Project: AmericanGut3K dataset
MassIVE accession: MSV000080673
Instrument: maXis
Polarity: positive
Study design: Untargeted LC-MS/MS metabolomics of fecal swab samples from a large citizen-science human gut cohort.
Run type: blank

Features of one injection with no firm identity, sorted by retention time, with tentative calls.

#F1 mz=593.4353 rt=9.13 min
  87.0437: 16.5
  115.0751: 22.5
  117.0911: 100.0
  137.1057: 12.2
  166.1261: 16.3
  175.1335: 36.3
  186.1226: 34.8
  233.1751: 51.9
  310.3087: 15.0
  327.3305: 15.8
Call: Fragments with one fitting formula: 117.0911 C6H13O2+, 87.0437 C4H7O2+.

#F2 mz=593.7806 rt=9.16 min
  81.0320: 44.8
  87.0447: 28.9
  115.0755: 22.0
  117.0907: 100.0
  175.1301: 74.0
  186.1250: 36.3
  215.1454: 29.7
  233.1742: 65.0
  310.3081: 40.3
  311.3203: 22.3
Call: Fragments with one fitting formula: 115.0755 C6H11O2+, 87.0447 C4H7O2+.

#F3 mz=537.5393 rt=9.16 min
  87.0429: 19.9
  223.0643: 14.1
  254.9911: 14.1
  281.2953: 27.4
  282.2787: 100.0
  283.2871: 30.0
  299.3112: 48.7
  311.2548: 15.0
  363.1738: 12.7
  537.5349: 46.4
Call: Fragments with one fitting formula: 87.0429 C4H7O2+.

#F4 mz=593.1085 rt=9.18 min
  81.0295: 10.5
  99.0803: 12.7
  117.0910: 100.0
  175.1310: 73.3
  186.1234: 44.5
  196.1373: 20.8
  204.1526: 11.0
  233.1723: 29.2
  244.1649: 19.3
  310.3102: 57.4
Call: Fragments with one fitting formula: 117.0910 C6H13O2+.

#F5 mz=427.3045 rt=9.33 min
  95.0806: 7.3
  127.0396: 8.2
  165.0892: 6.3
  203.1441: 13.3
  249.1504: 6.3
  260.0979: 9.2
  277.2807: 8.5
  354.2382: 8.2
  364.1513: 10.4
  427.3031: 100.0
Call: Ion formula probably C22H44NaO6+. This scan alone may not settle the call.

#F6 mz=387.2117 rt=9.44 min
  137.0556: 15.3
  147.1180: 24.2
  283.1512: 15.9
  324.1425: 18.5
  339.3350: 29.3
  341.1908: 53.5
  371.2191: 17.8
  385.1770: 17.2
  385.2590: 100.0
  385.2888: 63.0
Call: Ion formula probably C22H31N2O2S+. This scan alone may not settle the call.

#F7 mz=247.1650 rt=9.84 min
  124.0859: 100.0 = C6H10N3+
  148.0863: 13.5 = C8H10N3+ (loss of C4H9N3)
  149.0916: 5.1
  165.1140: 8.4 = C8H13N4+ (loss of C4H6N2)
Call: Ion formula probably C12H19N6+. Confidence 0.74.

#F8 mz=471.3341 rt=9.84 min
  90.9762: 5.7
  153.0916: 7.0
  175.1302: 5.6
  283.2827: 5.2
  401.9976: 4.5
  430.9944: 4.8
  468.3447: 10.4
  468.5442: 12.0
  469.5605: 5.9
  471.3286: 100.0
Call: Fragments with one fitting formula: 153.0916 C9H13O2+.

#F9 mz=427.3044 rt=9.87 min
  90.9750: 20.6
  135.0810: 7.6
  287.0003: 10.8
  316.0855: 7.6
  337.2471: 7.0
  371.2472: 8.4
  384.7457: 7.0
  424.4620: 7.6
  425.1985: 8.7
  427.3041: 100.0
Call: Ion formula probably C25H39N4O2+. This scan alone may not settle the call.

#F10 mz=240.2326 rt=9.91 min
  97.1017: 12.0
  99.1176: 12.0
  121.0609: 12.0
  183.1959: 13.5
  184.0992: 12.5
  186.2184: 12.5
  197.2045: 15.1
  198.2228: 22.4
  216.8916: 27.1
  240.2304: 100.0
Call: Ion formula probably C15H30NO+. This scan alone may not settle the call.

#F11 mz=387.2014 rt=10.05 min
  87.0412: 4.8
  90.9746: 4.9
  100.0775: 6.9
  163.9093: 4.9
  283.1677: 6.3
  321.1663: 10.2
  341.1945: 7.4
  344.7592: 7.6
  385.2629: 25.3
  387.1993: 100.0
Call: Losses from the precursor: CH2O2 to 341.1945.

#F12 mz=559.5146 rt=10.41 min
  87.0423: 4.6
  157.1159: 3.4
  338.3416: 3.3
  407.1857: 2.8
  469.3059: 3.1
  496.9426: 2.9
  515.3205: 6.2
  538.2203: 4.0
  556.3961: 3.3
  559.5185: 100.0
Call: Ion formula probably C34H68N2NaO2+. Another ion of the same compound would help confirm this.

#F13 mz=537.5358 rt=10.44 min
  281.2946: 15.7 = C18H37N2+
  282.2789: 100.0 = C18H36NO+
  283.2813: 20.3
  299.3046: 15.8 = C18H39N2O+
  300.3083: 3.8
  537.5340: 39.9 = precursor
Call: [M+H]+ of C34H68N2O2; a weak lead is N-[2-(hexadecanoylamino)ethyl]hexadecanamide, CCCCCCCCCCCCCCCC(=O)NCCNC(=O)CCCCCCCCCCCCCCC or something close to it. Class: Fatty Acyls. Confidence 0.68.
Chance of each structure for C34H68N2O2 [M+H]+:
N-[2-(hexadecanoylamino)ethyl]hexadecanamide, CCCCCCCCCCCCCCCC(=O)NCCNC(=O)CCCCCCCCCCCCCCC: 68%
other: 32%

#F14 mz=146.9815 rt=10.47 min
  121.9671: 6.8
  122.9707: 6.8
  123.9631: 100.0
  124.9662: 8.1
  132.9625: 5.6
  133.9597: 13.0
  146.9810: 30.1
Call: Likely inorganic or metal-containing ion. Confidence 0.80.

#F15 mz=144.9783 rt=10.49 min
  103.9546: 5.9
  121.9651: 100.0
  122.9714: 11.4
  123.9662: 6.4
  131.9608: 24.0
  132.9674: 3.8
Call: Likely inorganic or metal-containing ion. Confidence 0.80.
